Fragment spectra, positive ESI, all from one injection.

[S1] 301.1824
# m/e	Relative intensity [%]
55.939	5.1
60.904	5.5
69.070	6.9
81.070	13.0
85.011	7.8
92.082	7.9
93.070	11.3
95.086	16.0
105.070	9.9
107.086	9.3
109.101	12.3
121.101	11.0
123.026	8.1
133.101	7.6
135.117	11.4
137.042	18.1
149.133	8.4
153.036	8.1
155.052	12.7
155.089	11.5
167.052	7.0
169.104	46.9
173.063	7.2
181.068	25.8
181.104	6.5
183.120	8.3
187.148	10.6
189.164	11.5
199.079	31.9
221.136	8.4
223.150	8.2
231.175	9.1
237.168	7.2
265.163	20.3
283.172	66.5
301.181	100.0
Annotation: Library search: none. Tentative formulas, best first: C16H29O3S+ (score 0.84, explains 84%). Assuming C16H29O3S+: main product ions: 283.172 C16H27O2S+, 237.168 C15H25S+, 231.175 C16H23O+, 223.150 C14H23S+, 199.079 C10H15O2S+, 189.164 C14H21+, 187.148 C14H19+, 183.120 C11H19S+, 181.104 C11H17S+, 173.063 C8H13O2S+, 169.104 C10H17S+, 155.089 C9H15S+, 155.052 C8H11OS+, 153.036 C8H9OS+, 149.133 C11H17+, 137.042 C8H9S+, 135.117 C10H15+, 133.101 C10H13+, 123.026 C7H7S+, 121.101 C9H13+, 109.101 C8H13+, 107.086 C8H11+, 105.070 C8H9+, 95.086 C7H11+, 93.070 C7H9+, 85.011 C4H5S+, 81.070 C6H9+, 69.070 C5H9+. Neutral losses: H2O to 283.172, CH2O2 + H2O to 237.168. RT = 14.0 min

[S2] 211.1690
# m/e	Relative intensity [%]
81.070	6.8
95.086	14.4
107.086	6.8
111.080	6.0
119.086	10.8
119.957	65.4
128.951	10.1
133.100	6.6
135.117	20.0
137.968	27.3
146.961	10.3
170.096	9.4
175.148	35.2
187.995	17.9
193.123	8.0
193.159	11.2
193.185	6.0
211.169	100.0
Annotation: Ion formula C13H23O2+; adduct and structure open. RT = 14.0 min

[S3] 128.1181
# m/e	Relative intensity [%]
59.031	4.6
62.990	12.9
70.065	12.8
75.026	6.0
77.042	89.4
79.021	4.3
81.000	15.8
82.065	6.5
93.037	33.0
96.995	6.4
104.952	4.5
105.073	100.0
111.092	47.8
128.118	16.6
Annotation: Ion formula C6H14N3+; adduct and structure open. This scan alone may not settle the call. Some main peaks are unassigned, so the spectrum may be mixed. RT = 14.0 min

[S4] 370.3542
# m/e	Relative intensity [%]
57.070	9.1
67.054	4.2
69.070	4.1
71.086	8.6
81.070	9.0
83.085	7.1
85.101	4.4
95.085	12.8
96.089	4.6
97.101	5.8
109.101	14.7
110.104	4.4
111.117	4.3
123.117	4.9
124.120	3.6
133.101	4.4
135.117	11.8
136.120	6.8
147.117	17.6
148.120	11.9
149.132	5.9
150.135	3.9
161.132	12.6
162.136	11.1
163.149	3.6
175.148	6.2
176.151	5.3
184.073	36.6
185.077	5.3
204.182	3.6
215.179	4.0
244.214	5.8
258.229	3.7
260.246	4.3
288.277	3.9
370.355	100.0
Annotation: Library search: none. No confident formula. Fragments with one fitting formula: 161.132 C12H17+, 149.132 C11H17+, 147.117 C11H15+, 135.117 C10H15+, 133.101 C10H13+, 123.117 C9H15+, 111.117 C8H15+, 109.101 C8H13+, 97.101 C7H13+, 95.085 C7H11+, 85.101 C6H13+, 83.085 C6H11+, 81.070 C6H9+, 71.086 C5H11+, 69.070 C5H9+, 67.054 C5H7+, 57.070 C4H9+. RT = 14.0 min

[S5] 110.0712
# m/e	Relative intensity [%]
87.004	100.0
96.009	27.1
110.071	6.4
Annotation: Tentative composition C5H8N3+. May be an in-source fragment. Some main peaks are unassigned, so the spectrum may be mixed. RT = 14.0 min

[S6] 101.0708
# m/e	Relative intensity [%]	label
55.055	5.7
56.050	13.3	C3H6N+
58.065	6.2	C3H8N+
59.061	60.1	C2H7N2+
59.931	8.8
60.045	100.0	C2H6NO+
89.002	4.8
101.071	11.5	C4H9N2O+ (precursor)
Annotation: Tentative composition C4H9N2O+. RT = 14.0 min

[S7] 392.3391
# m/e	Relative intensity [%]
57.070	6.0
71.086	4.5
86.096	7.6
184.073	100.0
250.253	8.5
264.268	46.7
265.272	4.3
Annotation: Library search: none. No confident formula. Fragments with one fitting formula: 86.096 C5H12N+, 57.070 C4H9+. RT = 14.0 min

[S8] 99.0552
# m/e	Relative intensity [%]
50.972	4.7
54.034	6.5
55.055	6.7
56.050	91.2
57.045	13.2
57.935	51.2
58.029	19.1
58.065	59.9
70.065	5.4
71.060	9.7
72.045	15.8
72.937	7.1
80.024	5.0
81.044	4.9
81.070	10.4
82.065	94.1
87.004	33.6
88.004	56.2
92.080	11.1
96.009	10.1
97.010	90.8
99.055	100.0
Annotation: Likely formula C4H6N2O ([M+H]+, ion C4H7N2O+). RT = 14.0 min

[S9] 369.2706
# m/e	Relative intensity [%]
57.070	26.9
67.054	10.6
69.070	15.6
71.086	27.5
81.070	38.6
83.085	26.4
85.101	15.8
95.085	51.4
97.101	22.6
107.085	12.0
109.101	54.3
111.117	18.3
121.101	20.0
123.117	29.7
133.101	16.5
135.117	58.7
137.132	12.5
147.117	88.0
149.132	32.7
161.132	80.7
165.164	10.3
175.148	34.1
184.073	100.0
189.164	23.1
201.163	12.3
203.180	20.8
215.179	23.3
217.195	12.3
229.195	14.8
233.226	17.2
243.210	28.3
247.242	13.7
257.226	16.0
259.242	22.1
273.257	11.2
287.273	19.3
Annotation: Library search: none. No confident formula. Fragments with one fitting formula: 165.164 C12H21+, 161.132 C12H17+, 149.132 C11H17+, 147.117 C11H15+, 137.132 C10H17+, 135.117 C10H15+, 133.101 C10H13+, 123.117 C9H15+, 121.101 C9H13+, 111.117 C8H15+, 109.101 C8H13+, 107.085 C8H11+, 97.101 C7H13+, 95.085 C7H11+, 85.101 C6H13+, 83.085 C6H11+, 81.070 C6H9+, 71.086 C5H11+, 69.070 C5H9+, 67.054 C5H7+, 57.070 C4H9+. RT = 14.0 min

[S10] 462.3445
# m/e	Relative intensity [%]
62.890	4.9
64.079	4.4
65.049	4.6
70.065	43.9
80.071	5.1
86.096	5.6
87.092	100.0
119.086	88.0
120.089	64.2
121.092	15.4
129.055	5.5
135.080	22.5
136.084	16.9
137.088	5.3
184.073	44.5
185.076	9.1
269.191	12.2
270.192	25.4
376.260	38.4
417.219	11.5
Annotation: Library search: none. No confident formula. Fragments with one fitting formula: 135.080 C9H11O+, 129.055 C6H9O3+, 119.086 C9H11+, 87.092 C4H11N2+, 86.096 C5H12N+, 70.065 C4H8N+. Commonly read as 70.065 (proline immonium), though other structures fit. RT = 14.1 min

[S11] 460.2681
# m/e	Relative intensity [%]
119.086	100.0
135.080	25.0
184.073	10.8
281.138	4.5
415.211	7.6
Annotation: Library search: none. Tentative formulas, best first: C26H38NO6+ (score 0.59, explains 100%). Assuming C26H38NO6+: assigned ions: 415.211 C24H31O6+, 281.138 C15H21O5+, 135.080 C9H11O+, 119.086 C9H11+. RT = 14.1 min

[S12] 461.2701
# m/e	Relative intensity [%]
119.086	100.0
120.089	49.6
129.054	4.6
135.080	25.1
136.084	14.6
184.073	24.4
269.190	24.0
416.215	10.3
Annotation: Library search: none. No confident formula. Fragments with one fitting formula: 135.080 C9H11O+, 119.086 C9H11+. RT = 14.1 min

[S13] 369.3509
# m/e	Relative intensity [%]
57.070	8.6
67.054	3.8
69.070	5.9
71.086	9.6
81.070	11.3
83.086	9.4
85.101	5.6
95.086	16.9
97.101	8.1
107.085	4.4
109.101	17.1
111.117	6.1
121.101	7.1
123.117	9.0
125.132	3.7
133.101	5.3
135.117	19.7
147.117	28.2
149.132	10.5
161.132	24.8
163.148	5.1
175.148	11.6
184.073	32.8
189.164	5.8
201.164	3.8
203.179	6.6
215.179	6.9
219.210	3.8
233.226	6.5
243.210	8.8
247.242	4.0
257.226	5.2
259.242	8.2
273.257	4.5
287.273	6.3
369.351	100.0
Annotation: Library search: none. No confident formula. Fragments with one fitting formula: 163.148 C12H19+, 161.132 C12H17+, 149.132 C11H17+, 147.117 C11H15+, 135.117 C10H15+, 133.101 C10H13+, 125.132 C9H17+, 123.117 C9H15+, 121.101 C9H13+, 111.117 C8H15+, 109.101 C8H13+, 107.085 C8H11+, 97.101 C7H13+, 95.086 C7H11+, 85.101 C6H13+, 83.086 C6H11+, 81.070 C6H9+, 71.086 C5H11+, 69.070 C5H9+, 67.054 C5H7+, 57.070 C4H9+. RT = 14.1 min

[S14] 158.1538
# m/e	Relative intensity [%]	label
57.070	5.8	C4H9+
57.935	1.4
67.903	1.0
72.081	1.2	C4H10N+
92.948	1.3
102.091	24.6	C5H12NO+
112.112	2.3	C7H14N+
114.091	1.9	C6H12NO+
115.964	1.6
158.154	100.0	C9H20NO+ (precursor)
Annotation: Likely formula C9H19NO ([M+H]+, ion C9H20NO+). RT = 14.1 min

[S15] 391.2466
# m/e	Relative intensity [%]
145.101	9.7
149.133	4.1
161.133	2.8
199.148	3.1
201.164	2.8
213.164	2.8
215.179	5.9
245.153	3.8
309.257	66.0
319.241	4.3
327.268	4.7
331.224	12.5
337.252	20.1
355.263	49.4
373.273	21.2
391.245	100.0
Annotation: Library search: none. No confident formula. Fragments with one fitting formula: 149.133 C11H17+, 145.101 C11H13+. RT = 14.2 min

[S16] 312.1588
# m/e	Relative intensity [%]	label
69.070	6.1	C5H9+
86.096	6.1	C5H12N+ (piece *N1CCCCC1)
112.076	41.0	C6H10NO+ (piece *C(=O)N1CCCCC1)
141.070	5.1	C11H9+
161.060	5.3	C10H9O2+
164.107	5.1	C10H14NO+ (piece *C=CC=CC(=O)N1CCCCC1)
169.065	21.1	C12H9O+
197.060	8.8	C13H9O2+
199.075	13.4	C13H11O2+ (piece *C=CC=CC=Cc1ccc2c(c1)OCO2)
227.070	100.0	C14H11O3+ (piece *C(=O)C=CC=CC=Cc1ccc2c(c1)OCO2)
312.159	28.3	C19H22NO3+ (precursor)
Annotation: Likely Piperettine, O=C(C=CC=CC=Cc1ccc2c(c1)OCO2)N1CCCCC1 (C19H21NO3, [M+H]+). Likely class: Benzodioxoles. RT = 14.2 min.
Possible structures for C19H21NO3 [M+H]+ (probability): Piperettine, O=C(C=CC=CC=Cc1ccc2c(c1)OCO2)N1CCCCC1, p=0.72; none of these, p=0.28

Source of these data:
Organism: Homo sapiens
Material: stool
Method: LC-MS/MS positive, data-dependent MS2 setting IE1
Extract: wet
Treatment: omnivore diet
Title: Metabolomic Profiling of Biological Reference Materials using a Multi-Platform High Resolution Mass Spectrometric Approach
